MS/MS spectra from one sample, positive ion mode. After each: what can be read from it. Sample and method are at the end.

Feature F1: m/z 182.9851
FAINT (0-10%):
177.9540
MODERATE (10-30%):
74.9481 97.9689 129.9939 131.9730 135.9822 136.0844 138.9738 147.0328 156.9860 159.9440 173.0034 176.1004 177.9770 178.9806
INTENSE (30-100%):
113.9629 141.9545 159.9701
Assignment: Reads as inorganic or metal-containing ion. It comes off at 134 s.

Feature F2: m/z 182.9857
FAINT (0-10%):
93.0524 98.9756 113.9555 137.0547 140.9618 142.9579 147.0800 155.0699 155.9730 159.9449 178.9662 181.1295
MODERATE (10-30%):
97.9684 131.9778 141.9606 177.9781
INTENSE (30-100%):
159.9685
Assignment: Reads as inorganic or metal-containing ion. It comes off at 136 s.

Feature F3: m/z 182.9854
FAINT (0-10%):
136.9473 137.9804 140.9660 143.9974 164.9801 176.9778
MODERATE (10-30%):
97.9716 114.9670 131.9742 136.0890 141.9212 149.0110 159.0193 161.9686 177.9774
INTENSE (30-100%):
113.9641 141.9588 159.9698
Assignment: Reads as inorganic or metal-containing ion. It comes off at 137 s.

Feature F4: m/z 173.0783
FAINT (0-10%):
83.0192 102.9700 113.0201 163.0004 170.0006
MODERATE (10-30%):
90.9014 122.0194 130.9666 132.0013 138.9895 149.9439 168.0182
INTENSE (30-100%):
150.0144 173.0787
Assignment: Best ion formula, uncertain: C6H14NaO4+. The call may need more than this one scan. Some main peaks are unassigned, so the spectrum may be mixed. It comes off at 138 s.

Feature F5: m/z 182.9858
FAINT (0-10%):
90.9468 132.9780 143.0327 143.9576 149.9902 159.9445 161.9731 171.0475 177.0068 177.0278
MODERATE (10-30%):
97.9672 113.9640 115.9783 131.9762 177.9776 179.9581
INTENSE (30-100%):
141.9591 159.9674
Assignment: Reads as inorganic or metal-containing ion. It comes off at 140 s.

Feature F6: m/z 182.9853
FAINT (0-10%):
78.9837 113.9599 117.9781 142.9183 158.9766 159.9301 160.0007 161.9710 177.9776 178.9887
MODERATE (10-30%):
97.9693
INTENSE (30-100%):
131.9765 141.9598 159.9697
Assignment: Reads as inorganic or metal-containing ion. It comes off at 140 s.

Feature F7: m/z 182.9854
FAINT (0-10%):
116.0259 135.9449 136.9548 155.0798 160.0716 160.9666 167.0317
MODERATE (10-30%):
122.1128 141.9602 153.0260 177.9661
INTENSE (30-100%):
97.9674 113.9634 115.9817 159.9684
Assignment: Reads as inorganic or metal-containing ion. It comes off at 143 s.

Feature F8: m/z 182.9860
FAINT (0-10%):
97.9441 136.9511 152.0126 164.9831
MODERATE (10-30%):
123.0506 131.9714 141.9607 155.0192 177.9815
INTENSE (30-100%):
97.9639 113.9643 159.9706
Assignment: Reads as inorganic or metal-containing ion. It comes off at 144 s.

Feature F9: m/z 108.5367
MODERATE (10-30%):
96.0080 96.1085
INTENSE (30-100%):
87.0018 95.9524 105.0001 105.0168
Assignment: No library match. Formula: undetermined. It comes off at 145 s.

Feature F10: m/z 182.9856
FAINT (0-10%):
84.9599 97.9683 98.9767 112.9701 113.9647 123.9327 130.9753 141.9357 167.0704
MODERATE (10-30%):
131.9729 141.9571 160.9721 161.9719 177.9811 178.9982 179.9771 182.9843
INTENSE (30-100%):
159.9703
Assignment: Reads as inorganic or metal-containing ion. It comes off at 146 s.

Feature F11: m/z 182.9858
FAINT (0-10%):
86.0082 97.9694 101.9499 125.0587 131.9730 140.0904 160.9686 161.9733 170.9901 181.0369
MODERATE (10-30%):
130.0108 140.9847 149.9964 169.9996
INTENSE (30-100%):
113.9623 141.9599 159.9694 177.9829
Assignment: Reads as inorganic or metal-containing ion. It comes off at 156 s.

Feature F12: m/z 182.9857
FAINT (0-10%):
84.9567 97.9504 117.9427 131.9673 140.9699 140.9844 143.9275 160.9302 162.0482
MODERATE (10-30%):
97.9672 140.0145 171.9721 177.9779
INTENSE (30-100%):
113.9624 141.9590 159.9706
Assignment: Reads as inorganic or metal-containing ion. It comes off at 157 s.

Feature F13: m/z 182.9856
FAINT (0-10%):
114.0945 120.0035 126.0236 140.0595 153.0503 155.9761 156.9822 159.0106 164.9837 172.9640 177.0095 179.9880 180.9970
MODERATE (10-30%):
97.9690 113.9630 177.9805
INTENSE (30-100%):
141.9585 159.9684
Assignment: Reads as inorganic or metal-containing ion. It comes off at 159 s.

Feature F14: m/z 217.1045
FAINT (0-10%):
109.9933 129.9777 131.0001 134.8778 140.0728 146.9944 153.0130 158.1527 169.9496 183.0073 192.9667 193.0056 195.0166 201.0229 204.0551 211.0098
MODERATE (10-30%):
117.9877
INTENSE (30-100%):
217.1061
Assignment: Best ion formula, uncertain: C9H14N4NaO+. This scan alone may not settle the call. It comes off at 165 s.

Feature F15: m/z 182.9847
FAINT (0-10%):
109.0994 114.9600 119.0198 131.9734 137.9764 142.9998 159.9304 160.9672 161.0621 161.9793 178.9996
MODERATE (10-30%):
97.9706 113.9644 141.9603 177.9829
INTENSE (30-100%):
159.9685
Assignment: Reads as inorganic or metal-containing ion. It comes off at 165 s.

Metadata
Acquired on: maXis
Run type: blank
Title: CalTech murine model autism study
Accession: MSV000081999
